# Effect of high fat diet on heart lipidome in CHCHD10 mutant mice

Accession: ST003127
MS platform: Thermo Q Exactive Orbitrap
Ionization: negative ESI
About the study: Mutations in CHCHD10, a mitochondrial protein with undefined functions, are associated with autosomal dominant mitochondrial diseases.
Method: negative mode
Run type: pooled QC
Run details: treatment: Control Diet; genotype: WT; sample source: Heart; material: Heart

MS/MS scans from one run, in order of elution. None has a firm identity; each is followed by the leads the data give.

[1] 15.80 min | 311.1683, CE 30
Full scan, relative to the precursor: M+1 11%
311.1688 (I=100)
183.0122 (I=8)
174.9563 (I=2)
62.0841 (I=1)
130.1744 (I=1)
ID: Best ion formula, uncertain: C17H27O3S-. (p = 0.64).
Peaks: 183.0122 C8H7O3S-; 311.1688 C17H27O3S- precursor
Candidates for C17H28O3S [M-H]-, with the chance of each: C11-LAS, CCCCCCC(CCCC)c1ccc(S(=O)(=O)O)cc1: 0.28; 4-undecan-3-ylbenzenesulfonic acid, CCCCCCCCC(CC)c1ccc(S(=O)(=O)O)cc1: 0.06; 4-undecylbenzenesulfonic acid, CCCCCCCCCCCc1ccc(S(=O)(=O)O)cc1: 0.04; other: 0.62

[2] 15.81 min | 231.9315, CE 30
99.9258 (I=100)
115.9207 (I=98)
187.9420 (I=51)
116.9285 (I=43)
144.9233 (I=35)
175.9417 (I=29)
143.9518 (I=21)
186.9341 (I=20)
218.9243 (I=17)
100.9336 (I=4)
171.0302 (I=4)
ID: Likely inorganic or metal-containing ion. (p = 0.80)

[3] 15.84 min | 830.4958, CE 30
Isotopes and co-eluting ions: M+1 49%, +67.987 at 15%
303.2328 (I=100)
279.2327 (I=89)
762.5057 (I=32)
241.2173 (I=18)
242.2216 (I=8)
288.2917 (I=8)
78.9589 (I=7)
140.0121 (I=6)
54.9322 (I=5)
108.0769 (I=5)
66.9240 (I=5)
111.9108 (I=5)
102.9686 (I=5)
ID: Likely the lipid PS 38:5 (C44H76NO10P, [M+Na-2H]-). This ion alone may not settle the call. (p = 0.77).
Peaks: 78.9589 O3P-; 241.2173 C15H29O2-; 279.2327 C18H31O2-; 288.2917 C17H38NO2-; 303.2328 C20H31O2-

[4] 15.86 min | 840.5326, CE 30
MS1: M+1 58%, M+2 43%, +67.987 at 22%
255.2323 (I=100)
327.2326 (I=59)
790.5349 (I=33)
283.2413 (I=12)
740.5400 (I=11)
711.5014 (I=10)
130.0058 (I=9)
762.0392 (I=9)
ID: Best ion formula, uncertain: C46H80ClNO8P-. (p = 0.65).
Peaks: 255.2323 C16H31O2-; 327.2326 C22H31O2-

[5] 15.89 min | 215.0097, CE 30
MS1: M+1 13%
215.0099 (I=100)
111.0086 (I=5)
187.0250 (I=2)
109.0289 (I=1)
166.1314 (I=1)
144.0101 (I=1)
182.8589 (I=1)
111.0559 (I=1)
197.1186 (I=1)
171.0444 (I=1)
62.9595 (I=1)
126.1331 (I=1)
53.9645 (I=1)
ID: Best ion formula, uncertain: C10H3N2O4-. A better scan would help confirm this.

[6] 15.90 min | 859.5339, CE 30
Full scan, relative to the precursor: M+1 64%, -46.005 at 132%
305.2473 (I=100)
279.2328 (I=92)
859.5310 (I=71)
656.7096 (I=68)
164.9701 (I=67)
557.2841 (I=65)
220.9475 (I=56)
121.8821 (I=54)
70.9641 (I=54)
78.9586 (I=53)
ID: Best ion formula, uncertain: C45H80O13P-.

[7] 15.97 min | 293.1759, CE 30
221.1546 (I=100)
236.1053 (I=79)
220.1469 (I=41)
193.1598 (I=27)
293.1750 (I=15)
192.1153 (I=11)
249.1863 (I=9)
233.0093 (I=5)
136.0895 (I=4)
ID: [M-H]- of C17H26O4; probably CC(C)(C)C1=CC(O)(CCC(=O)O)C=C(C(C)(C)C)C1=O or a near isomer. Class: Prenol lipids. (p = 0.83).
Peaks: 192.1153 C12H16O2-•; 193.1598 C13H21O-; 220.1469 C14H20O2-•; 221.1546 C14H21O2-; 236.1053 C13H16O4-•; 249.1863 C16H25O2-; 293.1750 C17H25O4- precursor
Candidates for C17H26O4 [M-H]-, with the chance of each: CC(C)(C)C1=CC(O)(CCC(=O)O)C=C(C(C)(C)C)C1=O: 0.45; other: 0.55

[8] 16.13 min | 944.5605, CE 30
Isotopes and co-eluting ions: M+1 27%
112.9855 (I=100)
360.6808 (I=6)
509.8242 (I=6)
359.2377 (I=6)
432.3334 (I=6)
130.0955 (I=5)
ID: Best ion formula, uncertain: C50H84NNaO12P-. This ion alone may not settle the call. (p = 0.88).
Peaks: 112.9855 C2H2NaO4-; 359.2377 C26H31O-; 432.3334 C23H46NO6-

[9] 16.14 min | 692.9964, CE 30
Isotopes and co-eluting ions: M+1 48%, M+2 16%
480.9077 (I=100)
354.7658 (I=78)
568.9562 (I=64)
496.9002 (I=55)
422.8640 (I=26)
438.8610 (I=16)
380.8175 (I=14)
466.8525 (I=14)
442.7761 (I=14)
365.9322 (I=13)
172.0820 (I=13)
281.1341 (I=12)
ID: Likely inorganic or metal-containing ion. (p = 0.80)

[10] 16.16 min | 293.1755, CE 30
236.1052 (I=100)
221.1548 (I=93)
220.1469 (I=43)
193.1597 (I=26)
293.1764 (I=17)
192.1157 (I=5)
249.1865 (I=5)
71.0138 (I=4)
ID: [M-H]- of C17H26O4; probably CC(C)(C)C1=CC(O)(CCC(=O)O)C=C(C(C)(C)C)C1=O or a near isomer. Class: Prenol lipids. (p = 0.82).
Peaks: 193.1597 C13H21O-; 220.1469 C14H20O2-•; 221.1548 C14H21O2-; 236.1052 C13H16O4-•; 249.1865 C16H25O2-; 293.1764 C17H25O4- precursor
Candidates for C17H26O4 [M-H]-, with the chance of each: CC(C)(C)C1=CC(O)(CCC(=O)O)C=C(C(C)(C)C)C1=O: 0.44; other: 0.56

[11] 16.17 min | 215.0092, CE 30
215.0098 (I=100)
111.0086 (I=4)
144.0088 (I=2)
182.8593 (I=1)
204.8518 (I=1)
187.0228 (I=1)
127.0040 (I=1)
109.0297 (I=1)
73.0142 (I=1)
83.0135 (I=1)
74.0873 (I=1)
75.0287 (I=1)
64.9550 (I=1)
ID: Best ion formula, uncertain: C10H3N2O4-.

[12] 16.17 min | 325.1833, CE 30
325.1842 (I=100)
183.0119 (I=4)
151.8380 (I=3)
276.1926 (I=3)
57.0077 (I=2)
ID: The ion is C18H29O3S-. A better scan would help confirm this.

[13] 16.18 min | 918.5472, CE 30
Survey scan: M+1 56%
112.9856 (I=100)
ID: Best ion formula, uncertain: C48H82NNaO12P-. This ion alone may not settle the call. (p = 0.65).
Peaks: 112.9856 C2H2NaO4-

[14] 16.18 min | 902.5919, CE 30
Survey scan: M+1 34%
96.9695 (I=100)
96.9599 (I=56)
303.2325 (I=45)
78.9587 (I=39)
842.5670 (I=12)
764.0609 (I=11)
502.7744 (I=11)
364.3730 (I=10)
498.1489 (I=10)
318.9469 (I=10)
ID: C51H85NO10P-; most likely C50H84NO8P as [M+HCOO]-. No structure assigned. Class: Glycerophospholipids. A better scan would help confirm this. (p = 0.93).
Peaks: 78.9587 O3P-; 96.9695 H2O4P-; 303.2325 C20H31O2-

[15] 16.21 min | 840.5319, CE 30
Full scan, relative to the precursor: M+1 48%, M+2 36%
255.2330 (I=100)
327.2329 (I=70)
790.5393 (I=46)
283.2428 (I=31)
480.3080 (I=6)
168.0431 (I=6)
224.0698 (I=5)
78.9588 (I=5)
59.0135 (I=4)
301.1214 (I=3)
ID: Best ion formula, uncertain: C46H80ClNO8P-. (p = 0.65).
Peaks: 255.2330 C16H31O2-; 283.2428 C21H31-; 327.2329 C22H31O2-; 480.3080 C23H47NO7P-

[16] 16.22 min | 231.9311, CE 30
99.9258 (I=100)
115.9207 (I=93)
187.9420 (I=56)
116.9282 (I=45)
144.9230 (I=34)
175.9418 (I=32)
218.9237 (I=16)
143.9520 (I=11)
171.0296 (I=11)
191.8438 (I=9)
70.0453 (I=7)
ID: Likely inorganic or metal-containing ion. (p = 0.80)

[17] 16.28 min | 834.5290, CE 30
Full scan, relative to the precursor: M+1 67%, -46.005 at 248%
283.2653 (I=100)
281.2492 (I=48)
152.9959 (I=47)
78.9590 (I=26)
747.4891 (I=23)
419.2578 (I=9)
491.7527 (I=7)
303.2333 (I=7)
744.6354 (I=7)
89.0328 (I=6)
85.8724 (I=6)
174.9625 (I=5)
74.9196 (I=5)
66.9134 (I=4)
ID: The ion is C46H77NO10P-.

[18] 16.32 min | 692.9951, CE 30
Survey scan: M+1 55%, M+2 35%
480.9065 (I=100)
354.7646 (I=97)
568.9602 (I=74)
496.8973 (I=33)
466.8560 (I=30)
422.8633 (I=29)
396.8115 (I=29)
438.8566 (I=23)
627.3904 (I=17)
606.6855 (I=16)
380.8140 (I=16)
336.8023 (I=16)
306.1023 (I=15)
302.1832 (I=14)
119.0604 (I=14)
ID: Likely inorganic or metal-containing ion. (p = 0.80)

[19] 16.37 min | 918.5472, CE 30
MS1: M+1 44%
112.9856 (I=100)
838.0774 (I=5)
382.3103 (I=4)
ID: Best ion formula, uncertain: C48H82NNaO12P-. This ion alone may not settle the call. (p = 0.55).
Peaks: 112.9856 C2H2NaO4-
